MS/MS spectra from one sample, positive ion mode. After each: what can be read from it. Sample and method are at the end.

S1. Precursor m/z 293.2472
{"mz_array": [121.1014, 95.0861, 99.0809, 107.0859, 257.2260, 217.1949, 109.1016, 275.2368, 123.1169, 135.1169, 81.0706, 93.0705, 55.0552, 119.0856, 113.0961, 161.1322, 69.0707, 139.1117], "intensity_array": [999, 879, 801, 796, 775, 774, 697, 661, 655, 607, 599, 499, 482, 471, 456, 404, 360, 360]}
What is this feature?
Likely formula C19H32O2 ([M+H]+, ion C19H33O2+). Eluted at 12.1 min.
Peaks:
m/z 275.2368 C19H31O+ (loss of H2O)
m/z 217.1949 C16H25+ (loss of C3H8O2)
m/z 161.1322 C12H17+ (loss of C7H16O2)
m/z 139.1117 C9H15O+ (loss of C10H18O)
m/z 135.1169 C10H15+ (loss of C9H18O2)
m/z 123.1169 C9H15+ (loss of C10H18O2)
m/z 121.1014 C9H13+ (loss of C10H20O2)
m/z 119.0856 C9H11+ (loss of C10H22O2)
m/z 113.0961 C7H13O+ (loss of C12H20O)
m/z 109.1016 C8H13+ (loss of C11H20O2)
m/z 107.0859 C8H11+ (loss of C11H22O2)
m/z 99.0809 C6H11O+ (loss of C13H22O)
m/z 95.0861 C7H11+ (loss of C12H22O2)
m/z 93.0705 C7H9+
m/z 81.0706 C6H9+
m/z 69.0707 C5H9+
m/z 55.0552 C4H7+

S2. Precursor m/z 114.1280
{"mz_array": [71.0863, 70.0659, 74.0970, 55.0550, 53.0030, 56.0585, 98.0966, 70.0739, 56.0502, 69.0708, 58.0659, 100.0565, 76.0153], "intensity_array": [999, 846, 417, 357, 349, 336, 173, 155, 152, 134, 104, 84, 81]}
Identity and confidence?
Best ion formula, uncertain: C7H16N+. Eluted at 12.1 min.
Peaks:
m/z 98.0966 C6H12N+ (loss of CH4)
m/z 74.0970 C4H12N+ (loss of C3H4)
m/z 71.0863 C5H11+ (loss of C2H5N)
m/z 70.0659 C4H8N+ (loss of C3H8)
m/z 69.0708 C5H9+ (loss of C2H7N)
m/z 56.0502 C3H6N+ (loss of C4H10)
m/z 55.0550 C4H7+ (loss of C3H9N)

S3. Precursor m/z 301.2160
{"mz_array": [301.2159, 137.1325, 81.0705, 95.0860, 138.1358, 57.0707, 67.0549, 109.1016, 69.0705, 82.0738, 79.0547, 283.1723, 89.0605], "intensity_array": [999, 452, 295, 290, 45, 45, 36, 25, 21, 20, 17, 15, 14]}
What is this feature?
Likely formula C20H28O2 ([M+H]+, ion C20H29O2+). Class: Prenol lipids. Eluted at 12.1 min.
Peaks:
m/z 301.2159 precursor
m/z 137.1325 C10H17+ (loss of C10H12O2)
m/z 109.1016 C8H13+ (loss of C12H16O2)
m/z 95.0860 C7H11+
m/z 81.0705 C6H9+
m/z 69.0705 C5H9+
m/z 67.0549 C5H7+
m/z 57.0707 C4H9+

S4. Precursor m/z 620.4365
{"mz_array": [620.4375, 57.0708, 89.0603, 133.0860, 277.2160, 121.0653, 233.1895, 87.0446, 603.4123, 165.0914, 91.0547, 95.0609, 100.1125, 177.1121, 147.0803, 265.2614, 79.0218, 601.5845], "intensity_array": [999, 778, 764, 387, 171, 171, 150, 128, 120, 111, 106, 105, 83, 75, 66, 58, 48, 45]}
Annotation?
[M+NH4]+ of C32H58O10; a weak lead is CCCCCCCCc1ccc(OCCOCCOCCOCCOCCOCCOCCOCCOCCO)cc1 or something close to it. Eluted at 12.2 min.
Peaks:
m/z 620.4375 precursor
m/z 603.4123 C32H59O10+ (loss of NH3)
m/z 277.2160 C18H29O2+
m/z 177.1121 C8H17O4+
m/z 165.0914 C10H13O2+
m/z 147.0803 C10H11O+
m/z 133.0860 C6H13O3+
m/z 121.0653 C8H9O+
m/z 91.0547 C7H7+
m/z 89.0603 C4H9O2+
m/z 87.0446 C4H7O2+
m/z 57.0708 C4H9+
Ranked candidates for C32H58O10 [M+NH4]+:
Igepal CA, CC(C)(C)CC(C)(C)c1ccc(OCCOCCOCCOCCOCCOCCOCCOCCOCCO)cc1: 20%
CCCCCCCCc1ccc(OCCOCCOCCOCCOCCOCCOCCOCCOCCO)cc1: 16%
not listed: 64%

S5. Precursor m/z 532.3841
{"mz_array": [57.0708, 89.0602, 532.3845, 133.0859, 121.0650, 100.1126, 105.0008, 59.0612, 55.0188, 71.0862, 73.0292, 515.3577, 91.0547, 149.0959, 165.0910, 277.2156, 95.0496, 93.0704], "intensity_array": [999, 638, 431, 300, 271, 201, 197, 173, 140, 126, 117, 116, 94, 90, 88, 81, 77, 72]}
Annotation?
Best ion formula, uncertain: C28H54NO8+. Eluted at 12.2 min.
Peaks:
m/z 532.3845 precursor
m/z 515.3577 C28H51O8+ (loss of NH3)
m/z 165.0910 C10H13O2+
m/z 149.0959 C10H13O+
m/z 121.0650 C8H9O+
m/z 95.0496 C6H7O+
m/z 93.0704 C7H9+
m/z 91.0547 C7H7+
m/z 73.0292 C3H5O2+
m/z 71.0862 C5H11+
m/z 57.0708 C4H9+
m/z 55.0188 C3H3O+

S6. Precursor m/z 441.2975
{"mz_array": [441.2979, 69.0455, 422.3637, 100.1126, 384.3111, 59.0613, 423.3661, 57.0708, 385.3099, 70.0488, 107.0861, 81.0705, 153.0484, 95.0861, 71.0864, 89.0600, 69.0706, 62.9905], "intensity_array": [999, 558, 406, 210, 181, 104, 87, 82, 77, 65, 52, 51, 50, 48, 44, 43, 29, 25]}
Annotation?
The ion is C26H42NaO4+. This ion alone may not settle the call. Eluted at 12.2 min.

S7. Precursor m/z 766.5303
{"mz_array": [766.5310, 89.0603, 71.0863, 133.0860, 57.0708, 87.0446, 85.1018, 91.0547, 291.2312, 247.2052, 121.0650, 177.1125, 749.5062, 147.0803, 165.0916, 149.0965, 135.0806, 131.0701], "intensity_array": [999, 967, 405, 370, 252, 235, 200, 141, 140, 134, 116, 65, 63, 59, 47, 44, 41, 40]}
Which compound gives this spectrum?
[M+NH4]+ of C39H72O13; a weak lead is CCCCCCCCCc1ccc(OCCOCCOCCOCCOCCOCCOCCOCCOCCOCCOCCOCCO)cc1 or something close to it. Eluted at 12.2 min.
Peaks:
m/z 766.5310 precursor
m/z 749.5062 C39H73O13+ (loss of NH3)
m/z 247.2052 C17H27O+
m/z 177.1125 C8H17O4+
m/z 165.0916 C10H13O2+
m/z 149.0965 C10H13O+
m/z 147.0803 C10H11O+
m/z 135.0806 C9H11O+
m/z 133.0860 C6H13O3+
m/z 131.0701 C6H11O3+
m/z 121.0650 C8H9O+
m/z 91.0547 C7H7+
m/z 89.0603 C4H9O2+
m/z 87.0446 C4H7O2+
m/z 85.1018 C6H13+
m/z 71.0863 C5H11+
m/z 57.0708 C4H9+
Ranked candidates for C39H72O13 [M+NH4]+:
CCCCCCCCCc1ccc(OCCOCCOCCOCCOCCOCCOCCOCCOCCOCCOCCOCCO)cc1: 33%
CCCCCCC(C)(C)c1ccc(OCCOCCOCCOCCOCCOCCOCCOCCOCCOCCOCCOCCO)cc1: 4%
not listed: 63%

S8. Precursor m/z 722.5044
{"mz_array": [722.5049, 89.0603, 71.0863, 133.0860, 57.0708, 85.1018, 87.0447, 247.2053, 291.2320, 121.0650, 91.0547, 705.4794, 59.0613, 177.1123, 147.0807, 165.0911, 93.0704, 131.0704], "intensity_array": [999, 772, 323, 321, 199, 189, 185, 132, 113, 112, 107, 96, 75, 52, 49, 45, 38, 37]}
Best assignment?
[M+NH4]+ of C37H68O12; a weak lead is CCCCCCCCCc1ccc(OCCOCCOCCOCCOCCOCCOCCOCCOCCOCCOCCO)cc1 or something close to it. Eluted at 12.2 min.
Peaks:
m/z 722.5049 precursor
m/z 705.4794 C37H69O12+ (loss of NH3)
m/z 291.2320 C19H31O2+
m/z 247.2053 C17H27O+
m/z 177.1123 C8H17O4+
m/z 165.0911 C10H13O2+
m/z 147.0807 C10H11O+
m/z 133.0860 C6H13O3+
m/z 131.0704 C6H11O3+
m/z 121.0650 C8H9O+
m/z 93.0704 C7H9+
m/z 91.0547 C7H7+
m/z 89.0603 C4H9O2+
m/z 87.0447 C4H7O2+
m/z 85.1018 C6H13+
m/z 71.0863 C5H11+
m/z 57.0708 C4H9+
Ranked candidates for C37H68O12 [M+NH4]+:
CCCCCCCCCc1ccc(OCCOCCOCCOCCOCCOCCOCCOCCOCCOCCOCCO)cc1: 37%
CCCCCCC(C)(C)c1ccc(OCCOCCOCCOCCOCCOCCOCCOCCOCCOCCOCCO)cc1: 11%
CCC(C)CCC(CC)c1ccc(OCCOCCOCCOCCOCCOCCOCCOCCOCCOCCOCCO)cc1: 6%
not listed: 46%

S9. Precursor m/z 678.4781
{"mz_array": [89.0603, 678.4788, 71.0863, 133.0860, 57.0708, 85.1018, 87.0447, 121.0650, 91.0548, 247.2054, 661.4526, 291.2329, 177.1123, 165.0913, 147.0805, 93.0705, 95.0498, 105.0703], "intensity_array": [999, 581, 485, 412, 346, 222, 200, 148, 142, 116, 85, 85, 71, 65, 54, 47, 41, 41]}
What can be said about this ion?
[M+NH4]+ of C35H64O11; a weak lead is CC(C)CCCCCCc1ccc(OCCOCCOCCOCCOCCOCCOCCOCCOCCOCCO)cc1 or something close to it. Class: Phenol ethers. Eluted at 12.2 min.
Peaks:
m/z 678.4788 precursor
m/z 661.4526 C35H65O11+ (loss of NH3)
m/z 291.2329 C19H31O2+
m/z 247.2054 C17H27O+
m/z 177.1123 C8H17O4+
m/z 165.0913 C10H13O2+
m/z 147.0805 C10H11O+
m/z 133.0860 C6H13O3+
m/z 121.0650 C8H9O+
m/z 105.0703 C8H9+
m/z 95.0498 C6H7O+
m/z 93.0705 C7H9+
m/z 91.0548 C7H7+
m/z 89.0603 C4H9O2+
m/z 87.0447 C4H7O2+
m/z 85.1018 C6H13+
m/z 71.0863 C5H11+
m/z 57.0708 C4H9+
Ranked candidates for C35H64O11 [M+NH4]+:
CCCCCCCCCc1ccc(OCCOCCOCCOCCOCCOCCOCCOCCOCCOCCO)cc1: 29%
CCCCCCC(C)(C)c1ccc(OCCOCCOCCOCCOCCOCCOCCOCCOCCOCCO)cc1: 14%
CC(C)C(C)CC(C)(C)c1ccc(OCCOCCOCCOCCOCCOCCOCCOCCOCCOCCO)cc1: 6%
CC(C)CCCCCCc1ccc(OCCOCCOCCOCCOCCOCCOCCOCCOCCOCCO)cc1: 3%
not listed: 48%

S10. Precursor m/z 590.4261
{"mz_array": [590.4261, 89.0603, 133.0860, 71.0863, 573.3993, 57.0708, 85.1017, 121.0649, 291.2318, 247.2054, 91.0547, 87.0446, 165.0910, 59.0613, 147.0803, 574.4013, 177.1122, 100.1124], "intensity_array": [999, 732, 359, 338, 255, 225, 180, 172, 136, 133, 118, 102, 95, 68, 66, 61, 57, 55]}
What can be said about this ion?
[M+NH4]+ of C31H56O9; a weak lead is CCCCCCCCCc1ccc(OCCOCCOCCOCCOCCOCCOCCOCCO)cc1 or something close to it. Eluted at 12.2 min.
Peaks:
m/z 590.4261 precursor
m/z 291.2318 C19H31O2+
m/z 247.2054 C17H27O+
m/z 165.0910 C10H13O2+
m/z 147.0803 C10H11O+
m/z 121.0649 C8H9O+
m/z 91.0547 C7H7+
m/z 87.0446 C4H7O2+
m/z 85.1017 C6H13+
m/z 71.0863 C5H11+
m/z 57.0708 C4H9+
Ranked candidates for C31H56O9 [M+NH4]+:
CCCCCCCCCc1ccc(OCCOCCOCCOCCOCCOCCOCCOCCO)cc1: 42%
CCCCCCC(C)(C)c1ccc(OCCOCCOCCOCCOCCOCCOCCOCCO)cc1: 7%
CCC(C)CCC(CC)c1ccc(OCCOCCOCCOCCOCCOCCOCCOCCO)cc1: 3%
not listed: 48%

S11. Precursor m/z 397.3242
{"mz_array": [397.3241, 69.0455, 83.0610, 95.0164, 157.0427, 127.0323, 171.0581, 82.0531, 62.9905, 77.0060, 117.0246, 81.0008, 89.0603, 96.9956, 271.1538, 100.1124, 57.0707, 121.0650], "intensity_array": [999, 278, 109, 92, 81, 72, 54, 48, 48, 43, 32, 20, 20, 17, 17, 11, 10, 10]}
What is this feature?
By mass alone: 89.0603 C4H9O2+, 83.0610 C4H7N2+. Eluted at 12.3 min.

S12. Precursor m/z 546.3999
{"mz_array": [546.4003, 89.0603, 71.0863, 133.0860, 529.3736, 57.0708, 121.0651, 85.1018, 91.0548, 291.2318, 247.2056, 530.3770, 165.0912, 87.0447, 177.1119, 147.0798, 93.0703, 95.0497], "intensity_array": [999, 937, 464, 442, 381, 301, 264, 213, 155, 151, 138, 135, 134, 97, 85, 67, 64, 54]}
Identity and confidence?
[M+NH4]+ of C29H52O8; best candidate, uncertain: CCCCCCCCCc1ccc(OCCOCCOCCOCCOCCOCCOCCO)cc1. Class: Phenol ethers. Eluted at 12.3 min.
Peaks:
m/z 546.4003 precursor
m/z 529.3736 C29H53O8+ (loss of NH3)
m/z 291.2318 C19H31O2+
m/z 247.2056 C17H27O+
m/z 165.0912 C10H13O2+
m/z 147.0798 C10H11O+
m/z 121.0651 C8H9O+
m/z 95.0497 C6H7O+
m/z 93.0703 C7H9+
m/z 91.0548 C7H7+
m/z 87.0447 C4H7O2+
m/z 85.1018 C6H13+
m/z 71.0863 C5H11+
m/z 57.0708 C4H9+
Ranked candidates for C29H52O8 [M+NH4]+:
CCCCCCCCCc1ccc(OCCOCCOCCOCCOCCOCCOCCO)cc1: 55%
CCCCCCC(C)(C)c1ccc(OCCOCCOCCOCCOCCOCCOCCO)cc1: 9%
CCC(C)CCC(CC)c1ccc(OCCOCCOCCOCCOCCOCCOCCO)cc1: 4%
not listed: 32%

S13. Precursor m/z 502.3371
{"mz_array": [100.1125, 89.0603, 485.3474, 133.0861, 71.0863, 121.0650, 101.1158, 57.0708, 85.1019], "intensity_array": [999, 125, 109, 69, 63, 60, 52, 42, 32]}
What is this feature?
Ranked ion formulas (unconfirmed): C26H48NO8+ (score 0.71, explains 60%). Under C26H48NO8+: fragment formulas: 133.0861 C6H13O3+, 121.0650 C8H9O+, 89.0603 C4H9O2+, 71.0863 C5H11+, 57.0708 C4H9+. Eluted at 12.3 min.

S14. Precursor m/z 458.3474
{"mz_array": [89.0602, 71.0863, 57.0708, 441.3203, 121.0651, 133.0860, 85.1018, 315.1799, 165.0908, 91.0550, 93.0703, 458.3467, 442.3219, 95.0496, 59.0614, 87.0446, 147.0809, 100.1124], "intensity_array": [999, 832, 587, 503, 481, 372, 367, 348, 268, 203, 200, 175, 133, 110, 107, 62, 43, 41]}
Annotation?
[M+NH4]+ of C25H44O6; a weak lead is CCCCCCC(C)(C)c1ccc(OCCOCCOCCOCCOCCO)cc1 or something close to it. Eluted at 12.3 min.
Peaks:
m/z 458.3467 precursor
m/z 165.0908 C10H13O2+
m/z 147.0809 C10H11O+
m/z 121.0651 C8H9O+
m/z 95.0496 C6H7O+
m/z 93.0703 C7H9+
m/z 91.0550 C7H7+
m/z 87.0446 C4H7O2+
m/z 85.1018 C6H13+
m/z 71.0863 C5H11+
m/z 57.0708 C4H9+
Ranked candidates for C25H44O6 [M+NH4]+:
CCCCCCC(C)(C)c1ccc(OCCOCCOCCOCCOCCO)cc1: 40%
CCCCCCCCCc1ccc(OCCOCCOCCOCCOCCO)cc1: 12%
CCC(C)CCC(CC)c1ccc(OCCOCCOCCOCCOCCO)cc1: 3%
not listed: 45%

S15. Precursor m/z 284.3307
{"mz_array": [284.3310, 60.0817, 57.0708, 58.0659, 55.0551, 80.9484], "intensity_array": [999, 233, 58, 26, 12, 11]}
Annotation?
Likely cetrimonium, CCCCCCCCCCCCCCCC[N+](C)(C)C or a close isomer (C19H42N, [M]+). Class: Organonitrogen compounds. Eluted at 12.4 min.
Peaks:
m/z 284.3310 precursor
m/z 60.0817 C3H10N+
m/z 58.0659 C3H8N+
m/z 57.0708 C4H9+
m/z 55.0551 C4H7+
Ranked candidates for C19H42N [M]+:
cetrimonium, CCCCCCCCCCCCCCCC[N+](C)(C)C: 89%
not listed: 11%

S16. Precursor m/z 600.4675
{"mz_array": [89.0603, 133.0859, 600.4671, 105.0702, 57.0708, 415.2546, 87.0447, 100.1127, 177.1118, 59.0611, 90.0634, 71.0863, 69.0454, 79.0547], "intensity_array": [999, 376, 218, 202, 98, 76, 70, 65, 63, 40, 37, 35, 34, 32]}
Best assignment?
Likely Polidocanol, CCCCCCCCCCCCOCCOCCOCCOCCOCCOCCOCCOCCOCCO or a close isomer (C30H62O10, [M+NH4]+). Eluted at 12.4 min.
Peaks:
m/z 600.4671 precursor
m/z 415.2546 C18H39O10+ (loss of C12H27N)
m/z 177.1118 C8H17O4+
m/z 133.0859 C6H13O3+
m/z 105.0702 C8H9+
m/z 89.0603 C4H9O2+
m/z 87.0447 C4H7O2+
m/z 57.0708 C4H9+
Ranked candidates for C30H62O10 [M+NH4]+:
Polidocanol, CCCCCCCCCCCCOCCOCCOCCOCCOCCOCCOCCOCCOCCO: 83%
not listed: 17%

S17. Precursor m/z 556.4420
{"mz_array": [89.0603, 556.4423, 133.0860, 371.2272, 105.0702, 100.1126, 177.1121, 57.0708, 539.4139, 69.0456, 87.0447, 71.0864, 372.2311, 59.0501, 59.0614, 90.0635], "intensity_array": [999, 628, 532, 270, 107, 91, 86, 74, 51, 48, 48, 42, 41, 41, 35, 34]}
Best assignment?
Likely Octaethylene glycol monododecyl ether, CCCCCCCCCCCCOCCOCCOCCOCCOCCOCCOCCOCCO or a close isomer (C28H58O9, [M+NH4]+). Eluted at 12.4 min.
Peaks:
m/z 556.4423 precursor
m/z 177.1121 C8H17O4+
m/z 133.0860 C6H13O3+
m/z 105.0702 C8H9+
m/z 89.0603 C4H9O2+
m/z 87.0447 C4H7O2+
m/z 71.0864 C5H11+
m/z 59.0501 C3H7O+
m/z 57.0708 C4H9+
Ranked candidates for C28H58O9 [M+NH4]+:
Octaethylene glycol monododecyl ether, CCCCCCCCCCCCOCCOCCOCCOCCOCCOCCOCCOCCO: 70%
not listed: 30%

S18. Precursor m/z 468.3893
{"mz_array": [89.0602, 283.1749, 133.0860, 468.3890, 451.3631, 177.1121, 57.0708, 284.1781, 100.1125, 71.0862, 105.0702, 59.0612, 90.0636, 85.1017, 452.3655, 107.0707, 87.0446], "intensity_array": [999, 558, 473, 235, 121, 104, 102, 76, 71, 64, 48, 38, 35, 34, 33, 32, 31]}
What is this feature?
Likely formula C24H50O7 ([M+NH4]+, ion C24H54NO7+). Eluted at 12.4 min.
Peaks:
m/z 468.3890 precursor
m/z 451.3631 C24H51O7+ (loss of NH3)
m/z 283.1749 C12H27O7+ (loss of C12H27N)
m/z 105.0702 C8H9+
m/z 71.0862 C5H11+
m/z 57.0708 C4H9+
Ranked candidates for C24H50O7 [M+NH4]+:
Hexaethylene glycol monododecyl ether, CCCCCCCCCCCCOCCOCCOCCOCCOCCOCCO: 19%
CCCCCCCCCCC(C)OCCOCCOCCOCCOCCOCCO (in silico): 6%
CCCCCCCC(CCCC)OCCOCCOCCOCCOCCOCCO: 6%
CCCCCCCCCC(CC)OCCOCCOCCOCCOCCOCCO (in silico): 3%
not listed: 66%

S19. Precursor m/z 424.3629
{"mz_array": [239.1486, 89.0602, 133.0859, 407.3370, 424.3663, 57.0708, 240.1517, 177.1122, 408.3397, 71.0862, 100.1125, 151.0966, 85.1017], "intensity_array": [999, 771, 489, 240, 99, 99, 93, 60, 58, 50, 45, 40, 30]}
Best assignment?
Likely Laureth-5, CCCCCCCCCCCCOCCOCCOCCOCCOCCO or a close isomer (C22H46O6, [M+NH4]+). Eluted at 12.4 min.
Peaks:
m/z 424.3663 precursor
m/z 407.3370 C22H47O6+ (loss of NH3)
m/z 239.1486 C10H23O6+ (loss of C12H27N)
m/z 151.0966 C6H15O4+
m/z 71.0862 C5H11+
m/z 57.0708 C4H9+
Ranked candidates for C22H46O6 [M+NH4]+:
Laureth-5, CCCCCCCCCCCCOCCOCCOCCOCCOCCO: 48%
CCCCCCCCCCC(C)OCCOCCOCCOCCOCCO: 17%
CCCCCCCCCC(CC)OCCOCCOCCOCCOCCO: 9%
CCCCCCCC(CCCC)OCCOCCOCCOCCOCCO: 4%
not listed: 22%

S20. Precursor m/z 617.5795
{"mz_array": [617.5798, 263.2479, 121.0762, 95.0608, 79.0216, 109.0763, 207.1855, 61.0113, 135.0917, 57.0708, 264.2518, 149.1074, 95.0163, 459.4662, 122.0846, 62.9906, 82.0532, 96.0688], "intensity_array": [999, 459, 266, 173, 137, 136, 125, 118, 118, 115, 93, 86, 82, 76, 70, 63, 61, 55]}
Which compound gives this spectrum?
By mass alone: 149.1074 C9H13N2+, 135.0917 C8H11N2+, 121.0762 C7H9N2+, 109.0763 C6H9N2+, 95.0608 C5H7N2+. Eluted at 12.4 min.

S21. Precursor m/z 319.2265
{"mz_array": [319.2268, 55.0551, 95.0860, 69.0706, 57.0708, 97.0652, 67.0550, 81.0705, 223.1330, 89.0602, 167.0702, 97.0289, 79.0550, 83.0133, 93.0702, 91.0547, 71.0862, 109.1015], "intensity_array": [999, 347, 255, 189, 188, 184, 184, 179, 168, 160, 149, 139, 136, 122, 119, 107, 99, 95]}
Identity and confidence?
Likely formula C20H30O3 ([M+H]+, ion C20H31O3+). Eluted at 12.5 min.
Peaks:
m/z 319.2268 precursor
m/z 223.1330 C13H19O3+ (loss of C7H12)
m/z 167.0702 C9H11O3+ (loss of C11H20)
m/z 109.1015 C8H13+
m/z 97.0652 C6H9O+
m/z 97.0289 C5H5O2+
m/z 95.0860 C7H11+
m/z 93.0702 C7H9+
m/z 91.0547 C7H7+
m/z 83.0133 C4H3O2+
m/z 81.0705 C6H9+
m/z 79.0550 C6H7+
m/z 71.0862 C5H11+
m/z 69.0706 C5H9+
m/z 67.0550 C5H7+
m/z 57.0708 C4H9+
m/z 55.0551 C4H7+
Ranked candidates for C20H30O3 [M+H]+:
CCCc1c(CC=C(C)CC=CC(C)(C)C)oc(=O)c(C)c1O: 5%
CCC(C)C=C(C)C=C(C)CC(C)c1oc(=O)c(C)c(O)c1C (in silico): 5%
not listed: 90%

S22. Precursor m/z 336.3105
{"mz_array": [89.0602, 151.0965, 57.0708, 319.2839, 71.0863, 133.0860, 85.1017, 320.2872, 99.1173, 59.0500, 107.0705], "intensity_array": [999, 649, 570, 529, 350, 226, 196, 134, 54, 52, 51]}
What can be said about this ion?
Likely Triethylene Glycol Monododecyl Ether, CCCCCCCCCCCCOCCOCCOCCO or a close isomer (C18H38O4, [M+NH4]+). Eluted at 12.5 min.
Peaks:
m/z 151.0965 C6H15O4+ (loss of C12H27N)
m/z 107.0705 C4H11O3+
m/z 99.1173 C7H15+
m/z 85.1017 C6H13+
m/z 71.0863 C5H11+
m/z 59.0500 C3H7O+
m/z 57.0708 C4H9+
Ranked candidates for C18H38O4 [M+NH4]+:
Triethylene Glycol Monododecyl Ether, CCCCCCCCCCCCOCCOCCOCCO: 79%
2-[2-[2-(10-methylundecoxy)ethoxy]ethoxy]ethanol, CC(C)CCCCCCCCCOCCOCCOCCO: 3%
not listed: 18%

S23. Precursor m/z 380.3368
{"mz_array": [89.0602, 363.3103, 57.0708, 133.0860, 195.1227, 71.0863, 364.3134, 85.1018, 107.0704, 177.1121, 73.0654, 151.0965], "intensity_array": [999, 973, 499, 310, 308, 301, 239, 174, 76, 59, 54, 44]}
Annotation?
Likely 3,6,9,12-Tetraoxatetracosan-1-ol, CCCCCCCCCCCCOCCOCCOCCOCCO or a close isomer (C20H42O5, [M+NH4]+). Eluted at 12.5 min.
Peaks:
m/z 195.1227 C8H19O5+ (loss of C12H27N)
m/z 151.0965 C6H15O4+
m/z 107.0704 C4H11O3+
m/z 85.1018 C6H13+
m/z 73.0654 C4H9O+
m/z 71.0863 C5H11+
m/z 57.0708 C4H9+
Ranked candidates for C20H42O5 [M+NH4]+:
3,6,9,12-Tetraoxatetracosan-1-ol, CCCCCCCCCCCCOCCOCCOCCOCCO: 77%
2-[2-[2-[2-(5-methylundecoxy)ethoxy]ethoxy]ethoxy]ethanol, CCCCCCC(C)CCCCOCCOCCOCCOCCO: 5%
not listed: 18%

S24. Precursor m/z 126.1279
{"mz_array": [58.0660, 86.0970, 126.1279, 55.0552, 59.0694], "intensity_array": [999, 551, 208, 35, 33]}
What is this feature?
Best ion formula, uncertain: C8H16N+. Eluted at 12.5 min.
Peaks:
m/z 126.1279 precursor
m/z 86.0970 C5H12N+ (loss of C3H4)
m/z 58.0660 C3H8N+ (loss of C5H8)

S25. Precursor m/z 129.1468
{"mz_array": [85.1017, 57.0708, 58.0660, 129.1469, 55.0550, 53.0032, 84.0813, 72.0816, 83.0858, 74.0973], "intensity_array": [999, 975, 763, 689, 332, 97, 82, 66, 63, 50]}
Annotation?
No confident match or formula. Eluted at 12.5 min.

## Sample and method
Source given for the study: Water
Preparation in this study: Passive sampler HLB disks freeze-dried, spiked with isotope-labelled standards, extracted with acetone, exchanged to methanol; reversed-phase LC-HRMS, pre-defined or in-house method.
Material: river water passive sampler extract
Method: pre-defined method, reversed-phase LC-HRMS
